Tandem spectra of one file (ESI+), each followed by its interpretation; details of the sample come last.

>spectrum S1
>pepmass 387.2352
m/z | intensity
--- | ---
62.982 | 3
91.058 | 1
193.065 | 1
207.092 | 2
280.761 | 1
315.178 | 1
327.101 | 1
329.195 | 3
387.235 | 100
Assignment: Tentative composition C18H36NaO7+. RT = 21.9 min

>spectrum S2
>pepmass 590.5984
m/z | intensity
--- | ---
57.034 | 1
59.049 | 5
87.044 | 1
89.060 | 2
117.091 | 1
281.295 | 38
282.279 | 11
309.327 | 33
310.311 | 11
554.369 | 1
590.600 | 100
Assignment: Tentative formulas, best first: C38H76N3O+ (84% of fragment height). If right, neutral C38H75N3O, [M+H]+. If C38H76N3O+: assigned ions: 310.311 C20H40NO+, 309.327 C20H41N2+, 282.279 C18H36NO+, 281.295 C18H37N2+, 59.049 C3H7O+. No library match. RT = 20.7 min

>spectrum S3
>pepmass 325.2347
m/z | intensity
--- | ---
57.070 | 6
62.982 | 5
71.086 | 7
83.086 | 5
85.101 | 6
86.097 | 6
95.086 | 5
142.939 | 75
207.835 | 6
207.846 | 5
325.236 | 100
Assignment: Small ions: 95.086 C7H11+, 86.097 C5H12N+, 85.101 C6H13+, 83.086 C6H11+, 71.086 C5H11+, 57.070 C4H9+. No confident formula. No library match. RT = 21.6 min

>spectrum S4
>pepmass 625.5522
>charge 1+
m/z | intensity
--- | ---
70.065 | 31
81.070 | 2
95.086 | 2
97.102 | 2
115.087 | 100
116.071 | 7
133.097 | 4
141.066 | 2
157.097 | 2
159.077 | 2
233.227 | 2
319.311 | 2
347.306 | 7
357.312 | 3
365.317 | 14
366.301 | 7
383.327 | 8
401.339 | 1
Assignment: Likely formula C37H72N2O5 ([M+H]+, ion C37H73N2O5+). Confidence 0.99. RT = 21.5 min.
Annotated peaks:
383.327 C22H43N2O3+
366.301 C22H40NO3+
365.317 C22H41N2O2+
116.071 C5H10NO2+
115.087 C5H11N2O+
70.065 C4H8N+
Ranked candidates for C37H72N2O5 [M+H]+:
Ornithine-containing lipid, CC(C)CCCCCCCCCCCC(=O)OC(CCCCCCCCCCCC(C)C)CC(=O)NC(CCCN)C(=O)O (19%)
CCCCCCCCCCCCCCC(CC(=O)NC(CCCN)C(=O)O)OC(=O)CCCCCCCCCCCC(C)C (in silico) (5%)
not listed (76%)

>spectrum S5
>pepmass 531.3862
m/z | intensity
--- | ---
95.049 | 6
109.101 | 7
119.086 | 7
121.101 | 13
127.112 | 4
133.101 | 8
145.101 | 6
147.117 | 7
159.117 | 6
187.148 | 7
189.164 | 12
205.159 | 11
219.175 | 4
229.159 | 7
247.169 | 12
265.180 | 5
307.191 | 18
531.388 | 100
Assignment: Likely formula C27H56O8 ([M+Na]+, ion C27H56NaO8+). Likely class: Organooxygen compounds. This ion alone may not settle the call. Confidence 0.87. RT = 20.8 min.
Annotated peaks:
531.388 precursor
265.180 C16H25O3+
247.169 C16H23O2+
229.159 C16H21O+
219.175 C15H23O+
205.159 C14H21O+
189.164 C14H21+
187.148 C14H19+
159.117 C12H15+
147.117 C11H15+
145.101 C11H13+
133.101 C10H13+
127.112 C8H15O+
121.101 C9H13+
119.086 C9H11+
109.101 C8H13+
95.049 C6H7O+

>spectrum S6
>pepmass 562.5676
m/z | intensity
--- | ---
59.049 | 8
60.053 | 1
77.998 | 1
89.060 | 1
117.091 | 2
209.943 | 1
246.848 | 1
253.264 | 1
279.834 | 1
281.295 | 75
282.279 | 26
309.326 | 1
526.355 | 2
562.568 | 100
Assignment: Small ions: 59.049 C3H7O+. Tentative formulas, best first: C36H72N3O+ (69% of fragment height). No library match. RT = 20.4 min

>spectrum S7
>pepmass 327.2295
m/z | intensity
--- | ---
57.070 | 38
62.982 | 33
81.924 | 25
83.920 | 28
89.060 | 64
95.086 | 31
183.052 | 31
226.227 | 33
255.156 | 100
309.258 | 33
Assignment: Small ions: 95.086 C7H11+, 89.060 C4H9O2+, 57.070 C4H9+. Often a marker: 89.060 (polyethylene glycol unit); isomers are possible. No confident formula. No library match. RT = 21.5 min

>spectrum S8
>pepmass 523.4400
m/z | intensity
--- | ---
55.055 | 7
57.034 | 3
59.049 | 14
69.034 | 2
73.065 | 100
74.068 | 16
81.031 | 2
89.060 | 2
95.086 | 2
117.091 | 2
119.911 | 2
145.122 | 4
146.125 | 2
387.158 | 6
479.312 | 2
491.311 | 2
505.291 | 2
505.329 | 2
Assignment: Small ions: 73.065 C4H9O+, 59.049 C3H7O+, 55.055 C4H7+. No confident formula. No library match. RT = 20.2 min

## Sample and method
Mass spectrometer: Q Exactive HF
Method: LC-HRMS Q Exactive HF, positive mode
Extract: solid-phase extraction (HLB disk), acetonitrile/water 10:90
Material: river surface water
Setting: river, Luxembourg monitoring
Dataset: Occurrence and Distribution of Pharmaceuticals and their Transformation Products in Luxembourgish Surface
